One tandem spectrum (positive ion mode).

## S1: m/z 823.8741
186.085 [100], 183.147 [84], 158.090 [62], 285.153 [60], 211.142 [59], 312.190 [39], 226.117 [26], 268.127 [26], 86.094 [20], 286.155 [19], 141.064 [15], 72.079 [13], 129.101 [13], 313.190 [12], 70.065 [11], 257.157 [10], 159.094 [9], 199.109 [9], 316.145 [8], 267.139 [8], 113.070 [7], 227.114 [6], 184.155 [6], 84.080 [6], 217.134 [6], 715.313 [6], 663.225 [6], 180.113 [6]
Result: Low-mass fragments fit 113.070 C5H9N2O+, 86.094 C5H12N+, 84.080 C5H10N+, 72.079 C4H10N+, 70.065 C4H8N+. It comes off at 3.8 min.

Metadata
Source given for the study: food metagenome
Acquired on: maXis
Extract: methanol
Material: ready-to-use supplementary food
Method: C18 RP-UHPLC maXis positive
Data set: Peanut powders and RUSF
Accession: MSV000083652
